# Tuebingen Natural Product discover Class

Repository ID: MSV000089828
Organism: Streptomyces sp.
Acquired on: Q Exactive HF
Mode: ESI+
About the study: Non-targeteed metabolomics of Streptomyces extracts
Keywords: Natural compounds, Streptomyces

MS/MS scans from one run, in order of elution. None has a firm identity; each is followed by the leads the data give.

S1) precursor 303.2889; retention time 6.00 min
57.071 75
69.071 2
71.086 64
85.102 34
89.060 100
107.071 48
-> Tentatively 2-(2-tetradecoxyethoxy)ethanol, CCCCCCCCCCCCCCOCCOCCO or a related isomer (C18H38O3, [M+H]+). Class: Organooxygen compounds.
Peaks:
  57.071 C4H9+
  71.086 C5H11+
  85.102 C6H13+
  107.071 C4H11O3+ (C14H28 lost)
Possible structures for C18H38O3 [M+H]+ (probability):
  2-(2-tetradecoxyethoxy)ethanol, CCCCCCCCCCCCCCOCCOCCO (57%)
  not listed (43%)

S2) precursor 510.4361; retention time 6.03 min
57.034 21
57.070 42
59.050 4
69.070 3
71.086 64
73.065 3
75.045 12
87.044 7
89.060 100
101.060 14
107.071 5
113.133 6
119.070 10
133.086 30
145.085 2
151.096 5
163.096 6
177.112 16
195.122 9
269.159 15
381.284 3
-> Tentatively CCCCCCCCCCCCCCCOCCOCCOCCOCCOCCOCCO or a related isomer (C27H56O7, [M+NH4]+).
Peaks:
  57.034 C3H5O+
  57.070 C4H9+
  59.050 C3H7O+
  71.086 C5H11+
  75.045 C3H7O2+
  87.044 C4H7O2+
  101.060 C5H9O2+
  107.071 C4H11O3+
  113.133 C8H17+
  119.070 C5H11O3+
  151.096 C6H15O4+
  163.096 C7H15O4+
  195.122 C8H19O5+

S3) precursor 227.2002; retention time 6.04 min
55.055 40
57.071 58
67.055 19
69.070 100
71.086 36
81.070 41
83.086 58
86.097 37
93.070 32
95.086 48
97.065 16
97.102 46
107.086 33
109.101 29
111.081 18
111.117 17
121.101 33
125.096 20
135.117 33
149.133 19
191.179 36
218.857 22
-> Losses from the precursor: 2 H2O to 191.179. Small ions: 125.096 C8H13O+, 111.117 C8H15+, 111.081 C7H11O+, 109.101 C8H13+, 97.102 C7H13+, 97.065 C6H9O+, 95.086 C7H11+, 83.086 C6H11+, 81.070 C6H9+, 69.070 C5H9+, 67.055 C5H7+, 55.055 C4H7+. Formula: undetermined. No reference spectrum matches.

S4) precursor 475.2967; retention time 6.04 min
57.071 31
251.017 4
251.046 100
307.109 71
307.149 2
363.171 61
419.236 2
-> Tentatively bis(2,4-ditert-butylphenyl) hydrogen phosphate, CC(C)(C)c1ccc(OP(=O)(O)Oc2ccc(C(C)(C)C)cc2C(C)(C)C)c(C(C)(C)C)c1 (C28H43O4P, [M+H]+).

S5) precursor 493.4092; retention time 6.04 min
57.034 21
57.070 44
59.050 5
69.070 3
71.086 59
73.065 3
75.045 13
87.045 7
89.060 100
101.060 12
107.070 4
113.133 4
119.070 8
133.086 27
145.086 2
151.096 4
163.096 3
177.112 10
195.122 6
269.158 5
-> Tentative composition C27H57O7+.
Peaks:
  57.034 C3H5O+
  57.070 C4H9+
  59.050 C3H7O+
  71.086 C5H11+
  75.045 C3H7O2+
  87.045 C4H7O2+
  101.060 C5H9O2+
  119.070 C5H11O3+
  195.122 C8H19O5+

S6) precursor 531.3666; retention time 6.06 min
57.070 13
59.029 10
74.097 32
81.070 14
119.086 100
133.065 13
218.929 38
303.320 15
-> Tentative composition C27H56KO7+. Another ion of the same compound would help confirm this.
Peaks:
  57.070 C4H9+
  81.070 C6H9+
  119.086 C9H11+
  133.065 C9H9O+

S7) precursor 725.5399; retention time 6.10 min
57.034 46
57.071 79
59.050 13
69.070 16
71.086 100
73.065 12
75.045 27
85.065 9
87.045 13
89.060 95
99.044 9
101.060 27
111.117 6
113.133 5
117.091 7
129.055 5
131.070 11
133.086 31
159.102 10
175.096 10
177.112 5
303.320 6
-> Tentative composition C38H77O12+.
Peaks:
  57.034 C3H5O+
  57.071 C4H9+
  59.050 C3H7O+
  69.070 C5H9+
  71.086 C5H11+
  73.065 C4H9O+
  75.045 C3H7O2+
  85.065 C5H9O+
  87.045 C4H7O2+
  89.060 C4H9O2+
  99.044 C5H7O2+
  101.060 C5H9O2+
  111.117 C8H15+
  113.133 C8H17+
  117.091 C6H13O2+
  129.055 C6H9O3+
  131.070 C6H11O3+
  133.086 C6H13O3+
  159.102 C8H15O3+
  175.096 C8H15O4+
  177.112 C8H17O4+

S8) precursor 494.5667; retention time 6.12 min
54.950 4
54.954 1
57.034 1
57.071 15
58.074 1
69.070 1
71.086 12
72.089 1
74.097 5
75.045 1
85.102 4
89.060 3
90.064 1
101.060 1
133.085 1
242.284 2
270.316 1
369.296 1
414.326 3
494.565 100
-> Small ions: 89.060 C4H9O2+, 85.102 C6H13+, 75.045 C3H7O2+, 74.097 C4H12N+, 71.086 C5H11+. Possible markers: 89.060 (polyethylene glycol unit). Formula: undetermined. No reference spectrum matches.

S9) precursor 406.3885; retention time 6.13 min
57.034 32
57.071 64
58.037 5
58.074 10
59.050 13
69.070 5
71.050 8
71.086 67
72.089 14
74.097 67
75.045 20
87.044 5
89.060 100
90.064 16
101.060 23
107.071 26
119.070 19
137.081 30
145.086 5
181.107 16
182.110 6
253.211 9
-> Tentative composition C23H52NO4+.
Peaks:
  57.034 C3H5O+
  57.071 C4H9+
  59.050 C3H7O+
  69.070 C5H9+
  71.050 C4H7O+
  71.086 C5H11+
  75.045 C3H7O2+
  87.044 C4H7O2+
  101.060 C5H9O2+
  107.071 C4H11O3+
  119.070 C5H11O3+
  137.081 C5H13O4+
  145.086 C7H13O3+

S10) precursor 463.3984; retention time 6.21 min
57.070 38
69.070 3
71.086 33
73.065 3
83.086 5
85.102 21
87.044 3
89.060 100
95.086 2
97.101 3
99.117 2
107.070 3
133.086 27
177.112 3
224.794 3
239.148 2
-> Tentatively CCCCCCCCCCCCOCCOCCOCCOCCOCCOCCCC or a related isomer (C26H54O6, [M+H]+).
Peaks:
  57.070 C4H9+
  71.086 C5H11+
  83.086 C6H11+
  85.102 C6H13+
Possible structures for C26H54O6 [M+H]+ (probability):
  CCCCCCCCCCCCOCCOCCOCCOCCOCCOCCCC (45%)
  2-[2-[2-[2-(2-hexadecoxyethoxy)ethoxy]ethoxy]ethoxy]ethanol, CCCCCCCCCCCCCCCCOCCOCCOCCOCCOCCO (15%)
  CCCCCCCCCCOCCOCCOCCOCCOCCOCCCCCC (4%)
  not listed (36%)

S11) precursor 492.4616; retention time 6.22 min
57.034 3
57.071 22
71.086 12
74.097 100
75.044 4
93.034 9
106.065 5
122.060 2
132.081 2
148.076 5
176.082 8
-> Small ions: 93.034 C6H5O+, 74.097 C4H12N+, 71.086 C5H11+. Formula: undetermined. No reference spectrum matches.

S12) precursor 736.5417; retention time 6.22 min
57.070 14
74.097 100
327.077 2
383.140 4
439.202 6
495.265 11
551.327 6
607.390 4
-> Small ions: 74.097 C4H12N+, 57.070 C4H9+. Formula: undetermined. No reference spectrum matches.

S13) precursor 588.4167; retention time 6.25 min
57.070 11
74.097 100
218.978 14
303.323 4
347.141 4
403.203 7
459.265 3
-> Small ions: 74.097 C4H12N+, 57.070 C4H9+. Formula: undetermined. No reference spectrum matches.

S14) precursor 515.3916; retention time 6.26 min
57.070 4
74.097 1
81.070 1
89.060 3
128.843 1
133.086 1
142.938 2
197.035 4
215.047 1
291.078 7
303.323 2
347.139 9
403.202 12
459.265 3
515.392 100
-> Tentative composition C27H56NaO7+. Another ion of the same compound would help confirm this.

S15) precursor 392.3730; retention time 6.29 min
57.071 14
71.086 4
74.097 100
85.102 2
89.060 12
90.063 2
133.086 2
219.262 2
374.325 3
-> Tentative composition C22H50NO4+.
Peaks:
  57.071 C4H9+
  71.086 C5H11+
